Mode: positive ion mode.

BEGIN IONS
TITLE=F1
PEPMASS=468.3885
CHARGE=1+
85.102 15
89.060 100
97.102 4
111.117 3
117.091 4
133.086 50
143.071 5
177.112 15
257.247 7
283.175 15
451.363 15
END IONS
C24H54NO7+; most likely C24H50O7 as [M+NH4]+. No structure assigned. Class: Organooxygen compounds. Elutes at 10.9 min.
Possible structures for C24H50O7 [M+NH4]+ (probability): Hexaethylene glycol monododecyl ether, CCCCCCCCCCCCOCCOCCOCCOCCOCCOCCO: 38% | CCCCCCCCCCC(C)OCCOCCOCCOCCOCCOCCO (in silico): 5% | not listed: 57%
Peak formulas, by exact mass: 85.102 C6H13+ | 143.071 C7H11O3+ | 451.363 C24H51O7+

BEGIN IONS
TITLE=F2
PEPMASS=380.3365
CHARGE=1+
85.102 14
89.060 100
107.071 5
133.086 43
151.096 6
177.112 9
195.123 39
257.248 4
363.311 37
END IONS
Likely 3,6,9,12-Tetraoxatetracosan-1-ol, CCCCCCCCCCCCOCCOCCOCCOCCO or a close isomer (C20H42O5, [M+NH4]+). Class: Organooxygen compounds. Elutes at 10.9 min.
Possible structures for C20H42O5 [M+NH4]+ (probability): 3,6,9,12-Tetraoxatetracosan-1-ol, CCCCCCCCCCCCOCCOCCOCCOCCO: 83% | 2-[2-[2-[2-(3-methylundecoxy)ethoxy]ethoxy]ethoxy]ethanol, CCCCCCCCC(C)CCOCCOCCOCCOCCO: 6% | not listed: 11%
Peak formulas, by exact mass: 85.102 C6H13+ | 107.071 C4H11O3+ | 151.096 C6H15O4+ | 195.123 C8H19O5+ | 363.311 C20H43O5+

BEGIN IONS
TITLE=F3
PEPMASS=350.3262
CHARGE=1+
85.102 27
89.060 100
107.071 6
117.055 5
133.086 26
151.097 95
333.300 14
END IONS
[M+NH4]+ of C19H40O4; a weak lead is 2-[2-(2-tridecoxyethoxy)ethoxy]ethanol, CCCCCCCCCCCCCOCCOCCOCCO or something close to it. Class: Organooxygen compounds. Elutes at 11.0 min.
Possible structures for C19H40O4 [M+NH4]+ (probability): 2-[2-(2-tridecoxyethoxy)ethoxy]ethanol, CCCCCCCCCCCCCOCCOCCOCCO: 57% | not listed: 43%
Peak formulas, by exact mass: 85.102 C6H13+ | 107.071 C4H11O3+ | 117.055 C5H9O3+ | 151.097 C6H15O4+ | 333.300 C19H41O4+

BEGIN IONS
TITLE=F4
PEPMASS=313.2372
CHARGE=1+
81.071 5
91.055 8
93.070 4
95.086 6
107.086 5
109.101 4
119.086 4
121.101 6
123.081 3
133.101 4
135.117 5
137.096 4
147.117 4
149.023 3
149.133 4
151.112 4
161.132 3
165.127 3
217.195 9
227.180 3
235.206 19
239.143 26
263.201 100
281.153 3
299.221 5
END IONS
Tentatively the lipid FA 17:2;O2 methyl ester (C18H32O4, [M+H]+). Elutes at 10.5 min.
Peak formulas, by exact mass: 81.071 C6H9+ | 91.055 C7H7+ | 95.086 C7H11+ | 107.086 C8H11+ | 121.101 C9H13+ | 135.117 C10H15+ | 217.195 C16H25+ | 235.206 C16H27O+ | 263.201 C17H27O2+

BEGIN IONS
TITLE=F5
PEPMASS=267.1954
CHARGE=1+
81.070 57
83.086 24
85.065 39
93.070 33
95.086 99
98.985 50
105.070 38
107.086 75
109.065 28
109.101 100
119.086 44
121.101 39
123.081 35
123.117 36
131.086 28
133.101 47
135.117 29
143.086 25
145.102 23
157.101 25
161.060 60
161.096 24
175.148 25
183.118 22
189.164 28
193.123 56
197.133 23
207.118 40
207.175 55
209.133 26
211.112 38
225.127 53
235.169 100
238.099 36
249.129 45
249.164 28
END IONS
C16H27O3+; most likely C16H26O3 as [M+H]+. No structure assigned. A better scan would help confirm this. Elutes at 10.4 min.
Possible structures for C16H26O3 [M+H]+ (probability): COC(=O)C=C(C)CCC=C(C)CCC1OC1(C)C: 14% | COC(=O)C=C(C)CC(O)C=C(C)CCC=C(C)C: 8% | C=C1CCC2C(C)(C)C(O)CCC2(C)C1C(=O)OC: 3% | not listed: 75%
Peak formulas, by exact mass: 81.070 C6H9+ | 83.086 C6H11+ | 85.065 C5H9O+ | 93.070 C7H9+ | 95.086 C7H11+ | 105.070 C8H9+ | 107.086 C8H11+ | 109.065 C7H9O+ | 109.101 C8H13+ | 119.086 C9H11+ | 121.101 C9H13+ | 123.081 C8H11O+ | 123.117 C9H15+ | 131.086 C10H11+ | 133.101 C10H13+ | 135.117 C10H15+ | 143.086 C11H11+ | 145.102 C11H13+ | 175.148 C13H19+ | 183.118 C14H15+ | 189.164 C14H21+ | 193.123 C12H17O2+ | 197.133 C15H17+ | 207.175 C14H23O+ | 235.169 C15H23O2+

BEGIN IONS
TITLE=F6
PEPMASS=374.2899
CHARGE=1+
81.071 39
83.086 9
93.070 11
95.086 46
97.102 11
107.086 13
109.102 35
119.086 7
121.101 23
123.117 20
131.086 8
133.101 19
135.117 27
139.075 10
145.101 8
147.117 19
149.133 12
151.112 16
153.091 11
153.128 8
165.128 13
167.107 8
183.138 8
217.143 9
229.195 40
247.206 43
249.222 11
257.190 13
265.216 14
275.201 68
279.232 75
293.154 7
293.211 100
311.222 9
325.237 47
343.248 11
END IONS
C20H40NO5+; most likely C20H36O5 as [M+NH4]+. No structure assigned. Elutes at 10.6 min.
Peak formulas, by exact mass: 81.071 C6H9+ | 83.086 C6H11+ | 93.070 C7H9+ | 95.086 C7H11+ | 97.102 C7H13+ | 107.086 C8H11+ | 109.102 C8H13+ | 119.086 C9H11+ | 121.101 C9H13+ | 123.117 C9H15+ | 131.086 C10H11+ | 133.101 C10H13+ | 135.117 C10H15+ | 139.075 C8H11O2+ | 145.101 C11H13+ | 147.117 C11H15+ | 149.133 C11H17+ | 151.112 C10H15O+ | 153.091 C9H13O2+ | 153.128 C10H17O+ | 165.128 C11H17O+ | 167.107 C10H15O2+ | 183.138 C11H19O2+ | 217.143 C11H21O4+ | 229.195 C17H25+ | 247.206 C17H27O+ | 249.222 C17H29O+ | 265.216 C17H29O2+ | 275.201 C18H27O2+ | 279.232 C18H31O2+ | 311.222 C18H31O4+ | 325.237 C19H33O4+ | 343.248 C19H35O5+

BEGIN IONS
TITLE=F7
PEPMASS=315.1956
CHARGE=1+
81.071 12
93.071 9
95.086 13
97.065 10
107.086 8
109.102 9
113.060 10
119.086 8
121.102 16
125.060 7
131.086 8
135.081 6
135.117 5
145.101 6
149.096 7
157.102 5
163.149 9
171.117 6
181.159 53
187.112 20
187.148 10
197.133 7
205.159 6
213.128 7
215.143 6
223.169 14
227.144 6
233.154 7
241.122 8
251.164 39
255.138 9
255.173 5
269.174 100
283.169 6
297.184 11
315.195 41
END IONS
Composition C20H27O3+; not identified further. Elutes at 10.2 min.

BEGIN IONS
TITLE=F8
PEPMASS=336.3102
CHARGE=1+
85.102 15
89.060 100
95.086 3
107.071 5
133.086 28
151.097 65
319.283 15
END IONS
Likely Triethylene Glycol Monododecyl Ether, CCCCCCCCCCCCOCCOCCOCCO or a close isomer (C18H38O4, [M+NH4]+). Class: Organooxygen compounds. Elutes at 10.9 min.
Possible structures for C18H38O4 [M+NH4]+ (probability): Triethylene Glycol Monododecyl Ether, CCCCCCCCCCCCOCCOCCOCCO: 72% | 2-[2-[2-(10-methylundecoxy)ethoxy]ethoxy]ethanol, CC(C)CCCCCCCCCOCCOCCOCCO: 6% | 2-[2-[2-(3-methylundecoxy)ethoxy]ethoxy]ethanol, CCCCCCCCC(C)CCOCCOCCOCCO: 5% | 2-[2-[2-(9-methylundecoxy)ethoxy]ethoxy]ethanol, CCC(C)CCCCCCCCOCCOCCOCCO: 4% | 2-[2-[2-(5-methylundecoxy)ethoxy]ethoxy]ethanol, CCCCCCC(C)CCCCOCCOCCOCCO: 3% | not listed: 10%
Peak formulas, by exact mass: 85.102 C6H13+ | 107.071 C4H11O3+ | 151.097 C6H15O4+

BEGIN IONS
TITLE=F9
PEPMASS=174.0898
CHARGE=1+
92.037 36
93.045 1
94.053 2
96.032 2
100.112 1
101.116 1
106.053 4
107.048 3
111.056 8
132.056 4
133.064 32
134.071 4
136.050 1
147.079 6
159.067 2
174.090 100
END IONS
Neutral losses: HCN to 147.079. Fragments with one fitting formula: 134.071 C7H8N3+, 132.056 C7H6N3+. Elutes at 11.0 min.

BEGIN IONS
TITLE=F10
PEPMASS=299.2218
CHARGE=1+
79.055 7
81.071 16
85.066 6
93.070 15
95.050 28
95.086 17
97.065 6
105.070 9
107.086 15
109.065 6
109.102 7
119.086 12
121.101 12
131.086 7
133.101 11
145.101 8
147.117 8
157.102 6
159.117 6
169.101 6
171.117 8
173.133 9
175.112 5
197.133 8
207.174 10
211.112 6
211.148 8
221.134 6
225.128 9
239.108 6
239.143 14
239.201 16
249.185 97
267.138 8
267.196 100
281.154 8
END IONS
C17H31O4+; most likely C17H30O4 as [M+H]+. No structure assigned. Elutes at 10.1 min.
Peak formulas, by exact mass: 79.055 C6H7+ | 81.071 C6H9+ | 85.066 C5H9O+ | 93.070 C7H9+ | 95.050 C6H7O+ | 95.086 C7H11+ | 97.065 C6H9O+ | 105.070 C8H9+ | 107.086 C8H11+ | 109.065 C7H9O+ | 109.102 C8H13+ | 119.086 C9H11+ | 121.101 C9H13+ | 131.086 C10H11+ | 133.101 C10H13+ | 145.101 C11H13+ | 147.117 C11H15+ | 157.102 C12H13+ | 159.117 C12H15+ | 197.133 C15H17+ | 207.174 C14H23O+ | 239.201 C15H27O2+ | 249.185 C16H25O2+ | 267.196 C16H27O3+

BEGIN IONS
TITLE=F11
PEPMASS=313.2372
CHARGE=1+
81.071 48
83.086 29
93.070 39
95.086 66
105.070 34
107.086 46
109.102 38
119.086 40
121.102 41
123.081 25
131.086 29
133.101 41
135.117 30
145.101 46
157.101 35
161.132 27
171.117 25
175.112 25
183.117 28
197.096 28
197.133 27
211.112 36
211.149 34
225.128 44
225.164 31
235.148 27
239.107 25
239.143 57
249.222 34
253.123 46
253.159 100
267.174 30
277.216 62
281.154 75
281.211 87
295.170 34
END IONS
C18H33O4+; most likely C18H32O4 as [M+H]+. No structure assigned. A better scan would help confirm this. Elutes at 10.3 min.
Peak formulas, by exact mass: 81.071 C6H9+ | 83.086 C6H11+ | 93.070 C7H9+ | 95.086 C7H11+ | 105.070 C8H9+ | 107.086 C8H11+ | 109.102 C8H13+ | 119.086 C9H11+ | 121.102 C9H13+ | 123.081 C8H11O+ | 131.086 C10H11+ | 133.101 C10H13+ | 135.117 C10H15+ | 145.101 C11H13+ | 157.101 C12H13+ | 161.132 C12H17+ | 171.117 C13H15+ | 197.133 C15H17+ | 211.149 C16H19+ | 225.164 C17H21+ | 249.222 C17H29O+

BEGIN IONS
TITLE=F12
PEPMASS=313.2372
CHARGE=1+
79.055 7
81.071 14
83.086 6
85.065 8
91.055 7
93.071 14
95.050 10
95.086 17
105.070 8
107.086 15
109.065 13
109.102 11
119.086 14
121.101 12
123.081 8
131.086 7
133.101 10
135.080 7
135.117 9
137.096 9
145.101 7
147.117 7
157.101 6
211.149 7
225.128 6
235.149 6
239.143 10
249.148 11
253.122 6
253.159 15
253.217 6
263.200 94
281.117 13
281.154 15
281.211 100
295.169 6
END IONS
Composition C18H33O4+; not identified further. Elutes at 10.4 min.
Peak formulas, by exact mass: 79.055 C6H7+ | 81.071 C6H9+ | 83.086 C6H11+ | 85.065 C5H9O+ | 91.055 C7H7+ | 93.071 C7H9+ | 95.050 C6H7O+ | 95.086 C7H11+ | 105.070 C8H9+ | 107.086 C8H11+ | 109.065 C7H9O+ | 109.102 C8H13+ | 119.086 C9H11+ | 121.101 C9H13+ | 123.081 C8H11O+ | 131.086 C10H11+ | 133.101 C10H13+ | 135.080 C9H11O+ | 135.117 C10H15+ | 137.096 C9H13O+ | 147.117 C11H15+ | 157.101 C12H13+ | 211.149 C16H19+ | 253.217 C16H29O2+ | 263.200 C17H27O2+

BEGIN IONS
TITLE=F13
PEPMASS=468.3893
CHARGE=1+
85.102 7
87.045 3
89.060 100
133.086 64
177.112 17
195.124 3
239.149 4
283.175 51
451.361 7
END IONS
C24H54NO7+; most likely C24H50O7 as [M+NH4]+. No structure assigned. Class: Organooxygen compounds. Elutes at 10.8 min.
Possible structures for C24H50O7 [M+NH4]+ (probability): Hexaethylene glycol monododecyl ether, CCCCCCCCCCCCOCCOCCOCCOCCOCCOCCO: 38% | CCCCCCCCCCC(C)OCCOCCOCCOCCOCCOCCO (in silico): 5% | not listed: 57%
Peak formulas, by exact mass: 85.102 C6H13+

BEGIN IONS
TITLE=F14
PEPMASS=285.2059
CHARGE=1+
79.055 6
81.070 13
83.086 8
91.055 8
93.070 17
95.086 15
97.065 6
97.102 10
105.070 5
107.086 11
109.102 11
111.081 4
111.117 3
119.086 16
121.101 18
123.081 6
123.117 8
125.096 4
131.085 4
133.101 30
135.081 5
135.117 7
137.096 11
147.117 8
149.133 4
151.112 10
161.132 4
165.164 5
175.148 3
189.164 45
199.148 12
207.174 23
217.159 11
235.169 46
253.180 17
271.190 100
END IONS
C16H29O4+; most likely C16H28O4 as [M+H]+. No structure assigned. Elutes at 10.2 min.
Peak formulas, by exact mass: 79.055 C6H7+ | 81.070 C6H9+ | 83.086 C6H11+ | 91.055 C7H7+ | 93.070 C7H9+ | 95.086 C7H11+ | 97.065 C6H9O+ | 97.102 C7H13+ | 105.070 C8H9+ | 107.086 C8H11+ | 109.102 C8H13+ | 111.081 C7H11O+ | 119.086 C9H11+ | 121.101 C9H13+ | 123.081 C8H11O+ | 123.117 C9H15+ | 133.101 C10H13+ | 135.081 C9H11O+ | 135.117 C10H15+ | 137.096 C9H13O+ | 147.117 C11H15+ | 149.133 C11H17+ | 151.112 C10H15O+ | 165.164 C12H21+ | 189.164 C14H21+ | 199.148 C15H19+ | 207.174 C14H23O+ | 217.159 C15H21O+ | 235.169 C15H23O2+ | 253.180 C15H25O3+

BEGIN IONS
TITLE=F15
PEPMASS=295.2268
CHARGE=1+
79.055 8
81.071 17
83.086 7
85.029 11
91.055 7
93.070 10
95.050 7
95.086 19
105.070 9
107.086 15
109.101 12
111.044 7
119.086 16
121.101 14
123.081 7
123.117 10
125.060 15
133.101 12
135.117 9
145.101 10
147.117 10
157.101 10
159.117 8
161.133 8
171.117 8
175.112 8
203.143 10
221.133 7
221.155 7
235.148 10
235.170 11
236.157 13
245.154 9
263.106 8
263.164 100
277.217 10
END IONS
Composition C18H31O3+; not identified further. Elutes at 10.3 min.
Peak formulas, by exact mass: 79.055 C6H7+ | 81.071 C6H9+ | 83.086 C6H11+ | 85.029 C4H5O2+ | 91.055 C7H7+ | 93.070 C7H9+ | 95.050 C6H7O+ | 95.086 C7H11+ | 105.070 C8H9+ | 107.086 C8H11+ | 109.101 C8H13+ | 111.044 C6H7O2+ | 119.086 C9H11+ | 121.101 C9H13+ | 123.081 C8H11O+ | 123.117 C9H15+ | 125.060 C7H9O2+ | 133.101 C10H13+ | 135.117 C10H15+ | 145.101 C11H13+ | 147.117 C11H15+ | 157.101 C12H13+ | 159.117 C12H15+ | 161.133 C12H17+ | 221.155 C14H21O2+ | 235.170 C15H23O2+ | 277.217 C18H29O2+

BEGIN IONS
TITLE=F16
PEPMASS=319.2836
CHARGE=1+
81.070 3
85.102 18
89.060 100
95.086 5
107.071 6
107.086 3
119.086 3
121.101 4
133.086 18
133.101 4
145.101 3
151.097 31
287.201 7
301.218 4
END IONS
Likely Triethylene Glycol Monododecyl Ether, CCCCCCCCCCCCOCCOCCOCCO or a close isomer (C18H38O4, [M+H]+). Class: Organooxygen compounds. Elutes at 10.9 min.
Possible structures for C18H38O4 [M+H]+ (probability): Triethylene Glycol Monododecyl Ether, CCCCCCCCCCCCOCCOCCOCCO: 77% | not listed: 23%
Peak formulas, by exact mass: 85.102 C6H13+ | 95.086 C7H11+ | 107.071 C4H11O3+ | 121.101 C9H13+ | 151.097 C6H15O4+

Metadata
Source given for the study: environmental samples
MS platform: Q Exactive
Study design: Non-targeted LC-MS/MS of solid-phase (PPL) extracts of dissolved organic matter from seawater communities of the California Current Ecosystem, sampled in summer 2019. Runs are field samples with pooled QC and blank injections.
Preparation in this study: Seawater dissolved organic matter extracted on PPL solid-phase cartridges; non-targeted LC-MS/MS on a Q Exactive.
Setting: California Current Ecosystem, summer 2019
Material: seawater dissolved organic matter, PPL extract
Extract: PPL solid-phase extraction
Study: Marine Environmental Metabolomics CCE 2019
